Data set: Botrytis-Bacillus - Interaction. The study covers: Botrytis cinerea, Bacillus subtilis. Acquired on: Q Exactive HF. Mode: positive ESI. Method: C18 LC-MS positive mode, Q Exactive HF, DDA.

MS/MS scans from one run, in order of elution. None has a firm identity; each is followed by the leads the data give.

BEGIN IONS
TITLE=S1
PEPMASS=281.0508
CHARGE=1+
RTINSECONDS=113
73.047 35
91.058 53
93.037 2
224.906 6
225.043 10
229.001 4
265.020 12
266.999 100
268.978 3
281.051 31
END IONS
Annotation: Reads as siloxane background ion.

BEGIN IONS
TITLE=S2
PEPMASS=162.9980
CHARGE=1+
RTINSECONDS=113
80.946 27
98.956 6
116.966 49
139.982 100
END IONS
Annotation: Reads as inorganic or metal-containing ion.

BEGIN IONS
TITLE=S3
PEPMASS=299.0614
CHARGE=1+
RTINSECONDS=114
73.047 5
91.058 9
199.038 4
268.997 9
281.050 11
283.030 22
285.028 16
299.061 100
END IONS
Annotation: Reads as metal adduct ion.

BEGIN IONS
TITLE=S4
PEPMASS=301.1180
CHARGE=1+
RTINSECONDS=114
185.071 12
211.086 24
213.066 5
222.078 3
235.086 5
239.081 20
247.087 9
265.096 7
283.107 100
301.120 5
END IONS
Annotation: [M+H]+ of C16H16N2O4; best candidate, uncertain: 3,4,5-trihydroxy-1-(9H-pyrido[3,4-b]indol-1-yl)pentan-1-one, O=C(CC(O)C(O)CO)c1nccc2c1[nH]c1ccccc12. Likely class: Harmala alkaloids.
Structure candidates for C16H16N2O4 [M+H]+, most likely first: 3,4,5-trihydroxy-1-(9H-pyrido[3,4-b]indol-1-yl)pentan-1-one, O=C(CC(O)C(O)CO)c1nccc2c1[nH]c1ccccc12 (0.64) | 3,4,5-trihydroxy-2-(9H-pyrido[3,4-b]indol-1-yl)pentanal, O=CC(c1nccc2c1[nH]c1ccccc12)C(O)C(O)CO (0.03) | none of these (0.33)
Peak assignments: 185.071 C11H9N2O+ | 211.086 C13H11N2O+ (C3H6O3 lost) | 213.066 C12H9N2O2+ (C4H8O2 lost) | 239.081 C14H11N2O2+ (C2H6O2 lost) | 247.087 C16H11N2O+ (3 H2O lost) | 283.107 C16H15N2O3+ (H2O lost) | 301.120 C16H17N2O4+ precursor

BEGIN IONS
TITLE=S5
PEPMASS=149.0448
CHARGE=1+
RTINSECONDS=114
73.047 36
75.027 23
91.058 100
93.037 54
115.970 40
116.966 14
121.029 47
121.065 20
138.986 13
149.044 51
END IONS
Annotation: Unknown.

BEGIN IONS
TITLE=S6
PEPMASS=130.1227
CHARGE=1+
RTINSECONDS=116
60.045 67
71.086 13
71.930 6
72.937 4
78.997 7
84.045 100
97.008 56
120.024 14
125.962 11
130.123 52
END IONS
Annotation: Ion C7H16NO+, likely [M+H]+ of C7H15NO; structure open. Much of the strong signal is not assigned to this ion.

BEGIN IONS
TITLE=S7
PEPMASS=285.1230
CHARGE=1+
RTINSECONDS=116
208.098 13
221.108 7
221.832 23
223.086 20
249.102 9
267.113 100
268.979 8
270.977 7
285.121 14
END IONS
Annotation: [M+H]+ of C16H16N2O3; a weak lead is Fusarindole D, O=C(CCC(O)CO)c1nccc2c1[nH]c1ccccc12 or something close to it. Likely class: Harmala alkaloids.
Structure candidates for C16H16N2O3 [M+H]+, most likely first: Fusarindole D, O=C(CCC(O)CO)c1nccc2c1[nH]c1ccccc12 (0.31) | Fusarindole E, O=C(c1nccc2c1[nH]c1ccccc12)C(O)CCCO (0.08) | CC(O)C(O)CC(=O)c1nccc2c1[nH]c1ccccc12 (in silico) (0.03) | none of these (0.58)
Peak assignments: 221.108 C15H13N2+ (CH2O2 + H2O lost) | 223.086 C14H11N2O+ (C2H6O2 lost) | 249.102 C16H13N2O+ (2 H2O lost) | 267.113 C16H15N2O2+ (H2O lost) | 285.121 C16H17N2O3+ precursor

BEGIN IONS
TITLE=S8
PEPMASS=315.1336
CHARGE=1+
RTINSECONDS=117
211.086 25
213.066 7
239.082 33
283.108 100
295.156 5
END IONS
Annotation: Ion C17H19N2O4+, likely [M+H]+ of C17H18N2O4; structure open. Likely class: Harmala alkaloids. A better scan would help confirm this.
Structure candidates for C17H18N2O4 [M+H]+, most likely first: COC(CC(=O)c1nccc2c1[nH]c1ccccc12)C(O)CO (in silico) (0.16) | none of these (0.84)
Peak assignments: 211.086 C13H11N2O+ | 213.066 C12H9N2O2+ | 239.082 C14H11N2O2+ (C3H8O2 lost) | 283.108 C16H15N2O3+ (CH4O lost)

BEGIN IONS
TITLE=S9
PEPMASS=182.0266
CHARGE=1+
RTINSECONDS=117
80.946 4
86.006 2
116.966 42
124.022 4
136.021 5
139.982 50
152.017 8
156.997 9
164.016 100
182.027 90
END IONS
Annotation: Ion C8H8NO2S+, likely [M+H]+ of C8H7NO2S; structure open.
Structure candidates for C8H7NO2S [M+H]+, most likely first: OCc1ccc(-c2nccs2)o1 (in silico) (0.21) | none of these (0.79)
Peak assignments: 124.022 C6H6NS+ (C2H2O2 lost) | 136.021 C7H6NS+ (CH2O2 lost) | 152.017 C7H6NOS+ (CH2O lost) | 164.016 C8H6NOS+ (H2O lost) | 182.027 C8H8NO2S+ precursor

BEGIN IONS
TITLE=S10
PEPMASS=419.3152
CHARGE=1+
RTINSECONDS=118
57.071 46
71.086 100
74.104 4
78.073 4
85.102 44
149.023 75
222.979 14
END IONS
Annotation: Ion C26H43O4+, likely [M+H]+ of C26H42O4; structure open. Likely class: Benzene and substituted derivatives.
Structure candidates for C26H42O4 [M+H]+, most likely first: Diisononyl phthalate, CC(C)CCCCCCOC(=O)c1ccccc1C(=O)OCCCCCCC(C)C (0.30) | Bis(3,5,5-trimethylhexyl) phthalate, CC(CCOC(=O)c1ccccc1C(=O)OCCC(C)CC(C)(C)C)CC(C)(C)C (0.05) | bis(2,4-dimethylheptyl) benzene-1,2-dicarboxylate, CCCC(C)CC(C)COC(=O)c1ccccc1C(=O)OCC(C)CC(C)CCC (0.03) | none of these (0.62)
Peak assignments: 57.071 C4H9+ | 71.086 C5H11+ | 85.102 C6H13+ | 149.023 C8H5O3+

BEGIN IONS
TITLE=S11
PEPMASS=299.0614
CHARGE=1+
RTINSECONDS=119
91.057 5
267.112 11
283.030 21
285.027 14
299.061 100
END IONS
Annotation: Ion formula probably C12H16N2O3PS+.
Peak assignments: 91.057 C4H11S+ | 283.030 C11H12N2O3PS+ (CH4 lost) | 299.061 C12H16N2O3PS+ precursor

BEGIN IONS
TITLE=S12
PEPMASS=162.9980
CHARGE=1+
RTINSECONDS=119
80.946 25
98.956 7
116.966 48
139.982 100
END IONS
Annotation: Reads as inorganic or metal-containing ion.

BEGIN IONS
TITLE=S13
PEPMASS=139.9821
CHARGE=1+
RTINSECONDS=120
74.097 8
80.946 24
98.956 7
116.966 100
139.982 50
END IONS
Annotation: Reads as inorganic or metal-containing ion.

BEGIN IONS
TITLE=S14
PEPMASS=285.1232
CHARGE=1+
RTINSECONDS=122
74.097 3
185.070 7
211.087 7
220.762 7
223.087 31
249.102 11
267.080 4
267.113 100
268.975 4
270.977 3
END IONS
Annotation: [M+H]+ of C16H16N2O3; a weak lead is Fusarindole D, O=C(CCC(O)CO)c1nccc2c1[nH]c1ccccc12 or something close to it. Likely class: Harmala alkaloids.
Structure candidates for C16H16N2O3 [M+H]+, most likely first: Fusarindole D, O=C(CCC(O)CO)c1nccc2c1[nH]c1ccccc12 (0.31) | Fusarindole E, O=C(c1nccc2c1[nH]c1ccccc12)C(O)CCCO (0.08) | CC(O)C(O)CC(=O)c1nccc2c1[nH]c1ccccc12 (in silico) (0.03) | none of these (0.58)
Peak assignments: 211.087 C13H11N2O+ (C3H6O2 lost) | 223.087 C14H11N2O+ (C2H6O2 lost) | 249.102 C16H13N2O+ (2 H2O lost) | 267.113 C16H15N2O2+ (H2O lost)

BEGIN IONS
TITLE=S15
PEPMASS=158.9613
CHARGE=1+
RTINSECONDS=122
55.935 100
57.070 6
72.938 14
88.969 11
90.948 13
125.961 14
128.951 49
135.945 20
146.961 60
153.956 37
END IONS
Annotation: Reads as inorganic or metal-containing ion.

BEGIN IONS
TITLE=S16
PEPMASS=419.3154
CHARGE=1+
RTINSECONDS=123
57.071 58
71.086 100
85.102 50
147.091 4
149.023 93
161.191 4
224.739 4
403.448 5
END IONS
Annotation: Ion C26H43O4+, likely [M+H]+ of C26H42O4; structure open. Likely class: Benzene and substituted derivatives.
Structure candidates for C26H42O4 [M+H]+, most likely first: Diisononyl phthalate, CC(C)CCCCCCOC(=O)c1ccccc1C(=O)OCCCCCCC(C)C (0.30) | Bis(3,5,5-trimethylhexyl) phthalate, CC(CCOC(=O)c1ccccc1C(=O)OCCC(C)CC(C)(C)C)CC(C)(C)C (0.05) | bis(2,4-dimethylheptyl) benzene-1,2-dicarboxylate, CCCC(C)CC(C)COC(=O)c1ccccc1C(=O)OCC(C)CC(C)CCC (0.03) | none of these (0.62)
Peak assignments: 57.071 C4H9+ | 71.086 C5H11+ | 85.102 C6H13+ | 149.023 C8H5O3+

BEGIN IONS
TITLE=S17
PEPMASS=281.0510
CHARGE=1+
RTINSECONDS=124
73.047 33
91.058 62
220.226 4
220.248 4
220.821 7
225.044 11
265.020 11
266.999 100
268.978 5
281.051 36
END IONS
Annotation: Reads as siloxane background ion.

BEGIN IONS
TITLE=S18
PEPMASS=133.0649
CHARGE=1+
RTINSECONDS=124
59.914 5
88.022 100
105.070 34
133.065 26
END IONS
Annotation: Ion C9H9O+, likely [M+H]+ of C9H8O; structure open. Much of the strong signal is not assigned to this ion.

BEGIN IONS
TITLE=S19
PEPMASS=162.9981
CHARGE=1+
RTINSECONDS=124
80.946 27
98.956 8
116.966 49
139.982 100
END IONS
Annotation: Reads as inorganic or metal-containing ion.

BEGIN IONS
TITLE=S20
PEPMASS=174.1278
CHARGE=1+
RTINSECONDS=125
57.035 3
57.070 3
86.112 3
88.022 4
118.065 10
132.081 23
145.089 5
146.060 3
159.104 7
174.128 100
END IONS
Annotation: [M+H]+ of C12H15N, probably 2,2,4-Trimethyl-1,2-dihydroquinoline, CC1=CC(C)(C)Nc2ccccc21.
Structure candidates for C12H15N [M+H]+, most likely first: 2,2,4-Trimethyl-1,2-dihydroquinoline, CC1=CC(C)(C)Nc2ccccc21 (0.75) | none of these (0.25)
Peak assignments: 57.070 C4H9+ | 118.065 C8H8N+ (C4H8 lost) | 132.081 C9H10N+ (C3H6 lost) | 145.089 C10H11N+• | 159.104 C11H13N+• | 174.128 C12H16N+ precursor

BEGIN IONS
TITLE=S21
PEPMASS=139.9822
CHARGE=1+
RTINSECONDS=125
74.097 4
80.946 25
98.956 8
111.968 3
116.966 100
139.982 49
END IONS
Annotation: Reads as inorganic or metal-containing ion.

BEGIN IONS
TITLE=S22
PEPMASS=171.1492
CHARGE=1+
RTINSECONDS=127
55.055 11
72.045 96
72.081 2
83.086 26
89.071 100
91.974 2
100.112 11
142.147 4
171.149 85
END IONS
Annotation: Ion C9H19N2O+, likely [M+H]+ of C9H18N2O; structure open.
Structure candidates for C9H18N2O [M+H]+, most likely first: 3-Cyclohexyl-1,1-dimethylurea, CN(C)C(=O)NC1CCCCC1 (0.28) | none of these (0.72)
Peak assignments: 55.055 C4H7+ | 72.045 C3H6NO+ (C6H13N lost) | 83.086 C6H11+ (C3H8N2O lost) | 89.071 C3H9N2O+ (C6H10 lost) | 100.112 C6H14N+ (C3H5NO lost) | 171.149 C9H19N2O+ precursor

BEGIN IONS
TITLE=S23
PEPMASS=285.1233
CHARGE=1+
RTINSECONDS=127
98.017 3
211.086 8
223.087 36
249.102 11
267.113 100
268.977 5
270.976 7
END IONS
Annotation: [M+H]+ of C16H16N2O3; a weak lead is Fusarindole D, O=C(CCC(O)CO)c1nccc2c1[nH]c1ccccc12 or something close to it. Likely class: Harmala alkaloids.
Structure candidates for C16H16N2O3 [M+H]+, most likely first: Fusarindole D, O=C(CCC(O)CO)c1nccc2c1[nH]c1ccccc12 (0.31) | Fusarindole E, O=C(c1nccc2c1[nH]c1ccccc12)C(O)CCCO (0.08) | CC(O)C(O)CC(=O)c1nccc2c1[nH]c1ccccc12 (in silico) (0.03) | none of these (0.58)
Peak assignments: 211.086 C13H11N2O+ (C3H6O2 lost) | 223.087 C14H11N2O+ (C2H6O2 lost) | 267.113 C16H15N2O2+ (H2O lost)

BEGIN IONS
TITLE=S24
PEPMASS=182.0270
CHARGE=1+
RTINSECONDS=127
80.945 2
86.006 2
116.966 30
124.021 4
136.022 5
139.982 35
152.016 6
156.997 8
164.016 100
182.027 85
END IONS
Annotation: Ion C8H8NO2S+, likely [M+H]+ of C8H7NO2S; structure open.
Structure candidates for C8H7NO2S [M+H]+, most likely first: OCc1ccc(-c2nccs2)o1 (in silico) (0.21) | none of these (0.79)
Peak assignments: 136.022 C7H6NS+ (CH2O2 lost) | 152.016 C7H6NOS+ (CH2O lost) | 164.016 C8H6NOS+ (H2O lost) | 182.027 C8H8NO2S+ precursor

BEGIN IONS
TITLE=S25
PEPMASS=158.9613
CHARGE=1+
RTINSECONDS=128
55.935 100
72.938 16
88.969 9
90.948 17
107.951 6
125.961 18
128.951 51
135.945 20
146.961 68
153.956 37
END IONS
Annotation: Reads as inorganic or metal-containing ion.

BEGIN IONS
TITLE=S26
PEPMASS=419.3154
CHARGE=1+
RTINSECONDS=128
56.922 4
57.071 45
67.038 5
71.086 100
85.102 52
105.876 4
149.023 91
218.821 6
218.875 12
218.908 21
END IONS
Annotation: Ion C26H43O4+, likely [M+H]+ of C26H42O4; structure open. Likely class: Benzene and substituted derivatives.
Structure candidates for C26H42O4 [M+H]+, most likely first: Diisononyl phthalate, CC(C)CCCCCCOC(=O)c1ccccc1C(=O)OCCCCCCC(C)C (0.30) | Bis(3,5,5-trimethylhexyl) phthalate, CC(CCOC(=O)c1ccccc1C(=O)OCCC(C)CC(C)(C)C)CC(C)(C)C (0.05) | bis(2,4-dimethylheptyl) benzene-1,2-dicarboxylate, CCCC(C)CC(C)COC(=O)c1ccccc1C(=O)OCC(C)CC(C)CCC (0.03) | none of these (0.62)
Peak assignments: 57.071 C4H9+ | 71.086 C5H11+ | 85.102 C6H13+ | 149.023 C8H5O3+

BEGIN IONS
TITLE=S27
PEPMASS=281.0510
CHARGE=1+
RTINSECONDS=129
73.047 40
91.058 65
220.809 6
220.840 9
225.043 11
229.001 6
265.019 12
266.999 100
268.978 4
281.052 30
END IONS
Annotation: Reads as siloxane background ion.

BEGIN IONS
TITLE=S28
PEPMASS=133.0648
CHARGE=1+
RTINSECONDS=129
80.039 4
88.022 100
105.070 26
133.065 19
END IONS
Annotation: Composition C9H9O+; not identified further. A better scan would help confirm this. Much of the strong signal is not assigned to this ion.

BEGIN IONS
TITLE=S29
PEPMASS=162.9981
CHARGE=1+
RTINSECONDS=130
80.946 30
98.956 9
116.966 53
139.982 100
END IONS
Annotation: Reads as inorganic or metal-containing ion.

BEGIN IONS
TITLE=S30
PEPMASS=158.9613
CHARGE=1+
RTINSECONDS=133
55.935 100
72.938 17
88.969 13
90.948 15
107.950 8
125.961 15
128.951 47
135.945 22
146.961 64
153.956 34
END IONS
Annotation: Reads as inorganic or metal-containing ion.
